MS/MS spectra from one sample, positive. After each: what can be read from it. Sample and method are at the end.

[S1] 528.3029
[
- 397.2453:4
- 300.1912:29 C14H26N3O4+
- 284.1596:6 C13H22N3O4+
- 229.1541:6 C11H21N2O3+
- 215.1387:6 C10H19N2O3+
- 201.1225:6 C9H17N2O3+
- 185.0923:8 C8H13N2O3+
- 169.0971:11 C8H13N2O2+
- 157.0972:7 C7H13N2O2+
- 141.1022:14 C7H13N2O+
- 120.0806:10 C8H10N+
- 86.0963:36 C5H12N+
- 72.0807:25 C4H10N+
- 70.0651:100 C4H8N+
]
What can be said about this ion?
Ion C24H42N5O8+, likely [M+H]+ of C24H41N5O8; structure open. Observed at 262 s.

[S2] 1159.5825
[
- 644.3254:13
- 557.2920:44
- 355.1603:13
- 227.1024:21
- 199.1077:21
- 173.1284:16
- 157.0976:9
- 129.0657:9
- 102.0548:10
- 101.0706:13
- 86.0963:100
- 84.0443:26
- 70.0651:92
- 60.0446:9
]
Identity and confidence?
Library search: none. No confident formula. Fragments with one fitting formula: 173.1284 C8H17N2O2+, 129.0657 C5H9N2O2+, 102.0548 C4H8NO2+, 101.0706 C4H9N2O+, 86.0963 C5H12N+, 84.0443 C4H6NO+, 70.0651 C4H8N+, 60.0446 C2H6NO+. Observed at 262 s.

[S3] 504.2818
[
- 504.2809:49 C25H38N5O6+ (precursor)
- 416.2628:18
- 320.1633:9
- 263.1387:8 C14H19N2O3+
- 187.1078:11 C8H15N2O3+
- 185.1283:11 C9H17N2O2+
- 157.1339:15 C8H17N2O+
- 120.0806:22 C8H10N+
- 116.0706:10 C5H10NO2+
- 104.0528:15
- 86.0963:100 C5H12N+
- 84.0443:9 C4H6NO+
- 83.0602:8 C4H7N2+
- 70.0651:61 C4H8N+
]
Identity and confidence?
Ion C25H38N5O6+, likely [M+H]+ of C25H37N5O6; structure open. A better scan would help confirm this. Observed at 263 s.
Structure candidates for C25H37N5O6 [M+H]+, most likely first: 0.15 CCC(C)C(NC(=O)CN)C(=O)NC(Cc1ccccc1)C(=O)N1CCCC1C(=O)NC(C)C(=O)O (in silico); 0.85 not listed

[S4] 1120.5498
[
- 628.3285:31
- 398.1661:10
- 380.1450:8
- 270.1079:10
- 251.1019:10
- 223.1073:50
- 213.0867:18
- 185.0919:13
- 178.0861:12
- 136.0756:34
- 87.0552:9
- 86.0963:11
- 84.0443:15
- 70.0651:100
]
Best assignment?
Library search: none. No confident formula. Fragments with one fitting formula: 136.0756 C8H10NO+, 87.0552 C3H7N2O+, 86.0963 C5H12N+, 84.0443 C4H6NO+, 70.0651 C4H8N+. Observed at 263 s.

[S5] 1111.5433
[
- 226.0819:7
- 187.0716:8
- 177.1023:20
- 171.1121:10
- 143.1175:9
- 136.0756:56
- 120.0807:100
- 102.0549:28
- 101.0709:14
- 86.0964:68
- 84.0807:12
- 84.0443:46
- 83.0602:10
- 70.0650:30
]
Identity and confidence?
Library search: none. No confident formula. Fragments with one fitting formula: 143.1175 C7H15N2O+, 136.0756 C8H10NO+, 120.0807 C8H10N+, 102.0549 C4H8NO2+, 101.0709 C4H9N2O+, 86.0964 C5H12N+, 84.0807 C5H10N+, 84.0443 C4H6NO+, 83.0602 C4H7N2+, 70.0650 C4H8N+. Observed at 264 s.

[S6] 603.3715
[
- 472.2752:23 C21H38N5O7+ loss of C6H13NO2
- 454.2635:16
- 373.2076:40 C16H29N4O6+
- 345.2129:32 C15H29N4O5+
- 260.1238:26 C10H18N3O5+
- 242.1131:50 C10H16N3O4+
- 185.0919:67 C8H13N2O3+
- 143.1178:29 C7H15N2O+
- 141.0658:22 C6H9N2O2+
- 130.0862:30 C6H12NO2+
- 86.0963:100 C5H12N+
- 74.0599:45 C3H8NO+
- 72.0807:65 C4H10N+
- 70.0651:32 C4H8N+
]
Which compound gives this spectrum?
Ion formula probably C27H51N6O9+. Observed at 264 s.

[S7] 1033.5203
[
- 741.4135:8
- 628.3281:24
- 497.2359:6
- 398.1663:10
- 287.1349:10
- 270.1078:10 C11H16N3O5+
- 265.1174:7 C13H17N2O4+
- 213.0868:20 C9H13N2O4+
- 185.0919:12 C8H13N2O3+
- 136.0757:47 C8H10NO+
- 86.0963:17 C5H12N+
- 84.0443:11 C4H6NO+
- 72.0807:8 C4H10N+
- 70.0651:100 C4H8N+
]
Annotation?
Ion C47H73N10O16+, likely [M+H]+ of C47H72N10O16; structure open. Observed at 265 s.

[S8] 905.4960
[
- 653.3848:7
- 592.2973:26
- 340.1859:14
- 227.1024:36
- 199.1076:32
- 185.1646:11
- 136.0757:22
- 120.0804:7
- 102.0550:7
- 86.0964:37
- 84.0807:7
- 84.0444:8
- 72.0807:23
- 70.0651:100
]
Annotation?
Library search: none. No confident formula. Fragments with one fitting formula: 136.0757 C8H10NO+, 120.0804 C8H10N+, 102.0550 C4H8NO2+, 86.0964 C5H12N+, 84.0807 C5H10N+, 84.0444 C4H6NO+, 72.0807 C4H10N+, 70.0651 C4H8N+. Observed at 265 s.

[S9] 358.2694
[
- 245.1855:7 C12H25N2O3+ loss of C6H11NO
- 227.1750:19 C12H23N2O2+ loss of C6H13NO2
- 199.1803:27 C11H23N2O+ loss of C7H13NO3
- 86.0963:100 C5H12N+
- 69.0698:4 C5H9+
]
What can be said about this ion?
Ion C18H36N3O4+, likely [M+H]+ of C18H35N3O4; structure open. Observed at 265 s.
Structure candidates for C18H35N3O4 [M+H]+, most likely first: 0.15 Leu-leu-leu, CC(C)CC(N)C(=O)NC(CC(C)C)C(=O)NC(CC(C)C)C(=O)O; 0.04 Ile-Ile-Ile, CCC(C)C(N)C(=O)NC(C(=O)NC(C(=O)O)C(C)CC)C(C)CC; 0.81 not listed

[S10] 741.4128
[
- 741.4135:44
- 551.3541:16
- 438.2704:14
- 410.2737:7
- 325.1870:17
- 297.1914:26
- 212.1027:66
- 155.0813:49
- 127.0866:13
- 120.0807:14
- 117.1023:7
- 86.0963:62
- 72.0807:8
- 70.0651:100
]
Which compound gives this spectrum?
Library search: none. No confident formula. Fragments with one fitting formula: 155.0813 C7H11N2O2+, 127.0866 C6H11N2O+, 120.0807 C8H10N+, 117.1023 C5H13N2O+, 86.0963 C5H12N+, 72.0807 C4H10N+, 70.0651 C4H8N+. Observed at 266 s.

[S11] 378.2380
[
- 247.1434:23 C14H19N2O2+ loss of C6H13NO2
- 231.1700:3
- 219.1489:41 C13H19N2O+ loss of C7H13NO3
- 120.0807:100 C8H10N+
- 86.0963:10 C5H12N+
- 72.0807:47 C4H10N+
- 70.0651:4
- 55.0544:3
]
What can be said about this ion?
Tentatively Phe-Leu-Val, CC(C)CC(NC(=O)C(N)Cc1ccccc1)C(=O)NC(C(=O)O)C(C)C or a related isomer (C20H31N3O4, [M+H]+). Class: Polypeptides. Observed at 266 s.

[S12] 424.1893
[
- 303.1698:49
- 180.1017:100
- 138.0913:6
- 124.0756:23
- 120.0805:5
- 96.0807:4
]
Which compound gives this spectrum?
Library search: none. Candidate ion formulas, none certain: C20H30N3O5S+ 0.52. If right, neutral C20H29N3O5S, [M+H]+. Assuming C20H30N3O5S+: main product ions: 303.1698 C17H23N2O3+, 180.1017 C10H14NO2+, 138.0913 C8H12NO+, 124.0756 C7H10NO+, 120.0805 C8H10N+. Observed at 267 s.

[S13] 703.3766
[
- 499.2857:20 C22H39N6O7+
- 471.2934:11
- 400.2164:12
- 216.0975:9 C8H14N3O4+
- 205.0970:10 C11H13N2O2+
- 188.0704:25 C11H10NO2+
- 159.0917:8 C10H11N2+
- 143.1175:12 C7H15N2O+
- 115.0865:8 C5H11N2O+
- 86.0963:100 C5H12N+
- 84.0806:10 C5H10N+
- 84.0443:9 C4H6NO+
- 72.0807:77 C4H10N+
- 70.0651:28 C4H8N+
]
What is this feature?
Ion formula probably C33H51N8O9+. Observed at 267 s.

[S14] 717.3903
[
- 486.2187:10 C20H32N5O9+
- 446.2388:8
- 299.1708:18
- 272.1598:20 C12H22N3O4+
- 171.1125:8 C8H15N2O2+
- 169.1334:10 C9H17N2O+
- 143.1177:16 C7H15N2O+
- 120.0807:8 C8H10N+
- 101.0708:34 C4H9N2O+
- 87.0996:8
- 86.0963:100 C5H12N+
- 84.0443:29 C4H6NO+
- 72.0807:7 C4H10N+
- 70.0651:44 C4H8N+
]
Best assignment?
Ion C34H53N8O9+, likely [M+H]+ of C34H52N8O9; structure open. Observed at 268 s.

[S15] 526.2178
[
- 494.1913:100 C26H28N3O7+ loss of CH4O
- 385.1379:19 C20H21N2O6+ loss of C7H11NO2
- 353.1123:98 C19H17N2O5+ loss of C8H15NO3
- 335.1024:21 C19H15N2O4+ loss of C8H17NO4
- 325.1175:39 C18H17N2O4+
- 313.1172:18 C17H17N2O4+
- 295.1075:18 C17H15N2O3+
- 293.0916:22 C17H13N2O3+
- 279.1122:26 C17H15N2O2+
- 265.0962:29 C16H13N2O2+
- 251.1170:19 C16H15N2O+
- 237.1017:18 C15H13N2O+
- 86.0963:44 C5H12N+
- 70.0651:85 C4H8N+
]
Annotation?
Ion formula probably C27H32N3O8+. Observed at 268 s.

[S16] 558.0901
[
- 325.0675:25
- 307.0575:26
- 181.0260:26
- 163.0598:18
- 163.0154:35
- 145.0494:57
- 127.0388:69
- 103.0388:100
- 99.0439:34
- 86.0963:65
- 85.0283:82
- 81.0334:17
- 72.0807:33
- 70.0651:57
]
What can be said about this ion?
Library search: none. No confident formula. Fragments with one fitting formula: 145.0494 C6H9O4+, 127.0388 C6H7O3+, 103.0388 C4H7O3+, 99.0439 C5H7O2+, 86.0963 C5H12N+, 85.0283 C4H5O2+, 81.0334 C5H5O+, 72.0807 C4H10N+, 70.0651 C4H8N+. Observed at 269 s.

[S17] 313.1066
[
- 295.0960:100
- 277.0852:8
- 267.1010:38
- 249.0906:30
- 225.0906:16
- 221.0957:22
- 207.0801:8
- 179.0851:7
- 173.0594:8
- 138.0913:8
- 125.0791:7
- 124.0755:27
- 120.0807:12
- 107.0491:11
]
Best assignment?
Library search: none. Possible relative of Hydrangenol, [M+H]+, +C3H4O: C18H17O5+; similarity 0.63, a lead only. No confident formula. Precursor loses H2O to 295.0960, CH2O2 to 267.1010, CH2O2 + H2O to 249.0906. Fragments with one fitting formula: 138.0913 C8H12NO+, 124.0755 C7H10NO+, 120.0807 C8H10N+, 107.0491 C7H7O+. Observed at 270 s.

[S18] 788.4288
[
- 517.2757:34
- 489.2817:12
- 419.2275:17
- 272.1597:20 C12H22N3O4+
- 242.1494:12 C11H20N3O3+
- 231.1126:12 C13H15N2O2+
- 197.1286:10 C10H17N2O2+
- 169.1334:18 C9H17N2O+
- 143.1178:10 C7H15N2O+
- 120.0806:21 C8H10N+
- 101.0708:22 C4H9N2O+
- 86.0963:100 C5H12N+
- 84.0443:31 C4H6NO+
- 70.0651:66 C4H8N+
]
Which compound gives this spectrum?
Ion C37H58N9O10+, likely [M+H]+ of C37H57N9O10; structure open. Class: Polypeptides. Observed at 270 s.

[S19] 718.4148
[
- 643.3809:7 C33H51N6O7+ loss of C2H5NO2
- 526.3022:10
- 472.2759:34 C21H38N5O7+
- 397.2436:11
- 298.1752:12 C14H24N3O4+
- 280.1651:20 C14H22N3O3+
- 219.1489:8 C13H19N2O+
- 185.0919:29 C8H13N2O3+
- 167.0813:33 C8H11N2O2+
- 157.0970:21 C7H13N2O2+
- 120.0807:40 C8H10N+
- 86.0963:70 C5H12N+
- 72.0807:36 C4H10N+
- 70.0651:100 C4H8N+
]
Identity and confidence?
Ion C35H56N7O9+, likely [M+H]+ of C35H55N7O9; structure open. Observed at 271 s.

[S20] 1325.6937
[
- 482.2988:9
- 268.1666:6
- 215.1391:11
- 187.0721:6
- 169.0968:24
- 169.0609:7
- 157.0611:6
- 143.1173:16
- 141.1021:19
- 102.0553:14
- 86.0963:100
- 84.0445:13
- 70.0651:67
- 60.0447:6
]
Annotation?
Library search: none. No confident formula. Fragments with one fitting formula: 169.0968 C8H13N2O2+, 169.0609 C7H9N2O3+, 141.1021 C7H13N2O+, 102.0553 C4H8NO2+, 86.0963 C5H12N+, 84.0445 C4H6NO+, 70.0651 C4H8N+, 60.0447 C2H6NO+. Observed at 271 s.

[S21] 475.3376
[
- 475.3420:13 C24H47N2O7+ (precursor)
- 311.2210:34 C18H31O4+ loss of C6H16N2O3
- 293.2105:37
- 271.2008:11 C14H27N2O3+
- 263.1386:9
- 259.2013:12 C13H27N2O3+
- 147.1124:18 C6H15N2O2+
- 130.0862:38 C6H12NO2+
- 128.0704:13 C6H10NO2+
- 120.0806:21 C8H10N+
- 86.0964:36 C5H12N+
- 84.0807:100 C5H10N+
- 72.0807:15 C4H10N+
- 70.0651:48 C4H8N+
]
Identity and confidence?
Ion formula probably C24H47N2O7+. Observed at 274 s.

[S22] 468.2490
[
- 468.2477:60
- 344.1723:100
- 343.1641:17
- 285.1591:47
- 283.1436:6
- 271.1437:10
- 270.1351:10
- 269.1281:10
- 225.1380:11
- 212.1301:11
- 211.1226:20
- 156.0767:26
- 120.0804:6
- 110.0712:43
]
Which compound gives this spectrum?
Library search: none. Candidate ion formulas, none certain: C26H34N3O5+ 0.61. If right, neutral C26H33N3O5, [M+H]+. Assuming C26H34N3O5+: fragment formulas: 343.1641 C19H23N2O4+, 285.1591 C17H21N2O2+, 283.1436 C17H19N2O2+, 271.1437 C16H19N2O2+, 269.1281 C16H17N2O2+, 225.1380 C15H17N2+, 211.1226 C14H15N2+, 156.0767 C6H10N3O2+, 120.0804 C8H10N+, 110.0712 C5H8N3+. Observed at 275 s.

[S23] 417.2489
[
- 286.1541:43 C16H20N3O2+ loss of C6H13NO2
- 258.1595:100 C15H20N3O+ loss of C7H13NO3
- 241.1333:31 C15H17N2O+ loss of C7H16N2O3
- 213.1375:22 C14H17N2+
- 187.0865:21 C11H11N2O+
- 186.1276:23 C13H16N+
- 170.0598:51 C11H8NO+
- 159.0915:97 C10H11N2+
- 144.0804:30 C10H10N+
- 143.1177:13 C7H15N2O+
- 132.0807:38 C9H10N+
- 130.0651:51 C9H8N+
- 86.0963:63 C5H12N+
- 72.0807:40 C4H10N+
]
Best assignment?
Tentatively CCC(C)C(NC(=O)C(NC(=O)C(N)Cc1c[nH]c2ccccc12)C(C)C)C(=O)O or a related isomer (C22H32N4O4, [M+H]+). Observed at 275 s.
Structure candidates for C22H32N4O4 [M+H]+, most likely first: 0.37 CCC(C)C(NC(=O)C(NC(=O)C(N)Cc1c[nH]c2ccccc12)C(C)C)C(=O)O; 0.17 CC(C)CC(NC(=O)C(NC(=O)C(N)Cc1c[nH]c2ccccc12)C(C)C)C(=O)O; 0.46 not listed

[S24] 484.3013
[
- 484.3011:100 C24H42N3O7+ (precursor)
- 466.2881:6
- 438.2940:13 C23H40N3O5+ loss of CH2O2
- 156.0767:18 C6H10N3O2+
- 120.0810:6 C8H10N+
- 112.0867:5 C5H10N3+
- 110.0712:76 C5H8N3+
- 95.0602:12 C5H7N2+
- 86.0962:6 C5H12N+
- 83.0603:11 C4H7N2+
- 72.0806:10 C4H10N+
- 70.0651:4 C4H8N+
- 67.0542:6 C5H7+
- 55.0544:4 C4H7+
]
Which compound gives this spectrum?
Ion C24H42N3O7+, likely [M+H]+ of C24H41N3O7; structure open. Class: Carboxylic acids and derivatives. A better scan would help confirm this. Observed at 276 s.

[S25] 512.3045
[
- 476.2805:11 C27H42NO4S+ loss of 2 H2O
- 458.2716:39 C27H40NO3S+ loss of 3 H2O
- 335.2363:74 C24H31O+ loss of C3H15NO5S
- 261.1631:11 C20H21+
- 229.1549:10
- 211.1468:10
- 209.1322:11 C16H17+
- 206.0839:26 C8H16NO3S+
- 199.1479:10 C15H19+
- 124.0427:100 C3H10NO2S+
- 86.0963:30 C5H12N+
- 72.0806:12 C4H10N+
- 70.0651:51 C4H8N+
- 55.0545:16 C4H7+
]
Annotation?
Ion formula probably C27H46NO6S+. Class: Steroids and steroid derivatives. Observed at 277 s.
Structure candidates for C27H45NO6S [M+H]+, most likely first: 0.21 CC(CCC(=O)NCCS(C)(=O)=O)C1CCC2C3C(=O)CC4CC(O)CCC4(C)C3CC(O)C12C (in silico); 0.79 not listed

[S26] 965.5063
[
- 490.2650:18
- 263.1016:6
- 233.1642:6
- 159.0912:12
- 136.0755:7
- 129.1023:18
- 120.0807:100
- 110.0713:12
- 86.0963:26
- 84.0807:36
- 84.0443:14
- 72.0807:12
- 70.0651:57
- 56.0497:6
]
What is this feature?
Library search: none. No confident formula. Fragments with one fitting formula: 159.0912 C10H11N2+, 136.0755 C8H10NO+, 129.1023 C6H13N2O+, 120.0807 C8H10N+, 110.0713 C5H8N3+, 86.0963 C5H12N+, 84.0807 C5H10N+, 84.0443 C4H6NO+, 72.0807 C4H10N+, 70.0651 C4H8N+, 56.0497 C3H6N+. Observed at 277 s.

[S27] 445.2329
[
- 445.2325:41 C24H33N2O6+ (precursor)
- 267.1699:48 C14H23N2O3+ loss of C10H10O3
- 250.1433:56 C14H20NO3+ loss of C10H13NO3
- 249.1596:3
- 245.1856:7 C12H25N2O3+
- 201.1234:7 C9H17N2O3+
- 179.0701:15 C10H11O3+
- 173.1284:11 C8H17N2O2+
- 137.0596:100 C8H9O2+
- 86.0963:26 C5H12N+
- 72.0807:66 C4H10N+
]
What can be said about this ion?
Tentatively JBIR-94, COc1cc(CCC(=O)NCCCCNC(=O)CCc2ccc(O)c(OC)c2)ccc1O (C24H32N2O6, [M+H]+). Class: Phenols. Observed at 277 s.
Structure candidates for C24H32N2O6 [M+H]+, most likely first: 0.67 JBIR-94, COc1cc(CCC(=O)NCCCCNC(=O)CCc2ccc(O)c(OC)c2)ccc1O; 0.33 not listed

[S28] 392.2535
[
- 279.1696:3
- 261.1593:20 C15H21N2O2+ loss of C6H13NO2
- 233.1645:42 C14H21N2O+ loss of C7H13NO3
- 151.0390:3
- 120.0807:100 C8H10N+
- 86.0963:80 C5H12N+
- 70.0651:3
- 69.0699:3
]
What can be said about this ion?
Tentatively Phe-Leu-Ile, CCC(C)C(NC(=O)C(CC(C)C)NC(=O)C(N)Cc1ccccc1)C(=O)O or a related isomer (C21H33N3O4, [M+H]+). Class: Polypeptides. Observed at 277 s.

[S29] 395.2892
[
- 395.2923:82 C22H39N2O4+ (precursor)
- 377.2800:100 C22H37N2O3+ loss of H2O
- 359.2673:29 C22H35N2O2+ loss of 2 H2O
- 121.1010:21 C9H13+
- 120.0807:20 C8H10N+
- 95.0853:31 C7H11+
- 95.0490:21 C6H7O+
- 93.0697:24 C7H9+
- 86.0963:22 C5H12N+
- 81.0696:30 C6H9+
- 79.0541:27 C6H7+
- 72.0807:82 C4H10N+
- 70.0651:21 C4H8N+
- 67.0543:25 C5H7+
]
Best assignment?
Ion C22H39N2O4+, likely [M+H]+ of C22H38N2O4; structure open. A better scan would help confirm this. Observed at 278 s.

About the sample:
Sample origin: Mus musculus
Instrument: Q Exactive
Material: cecum
Extract: 70% methanol
Project: BAAT knockout mouse metabolome
MassIVE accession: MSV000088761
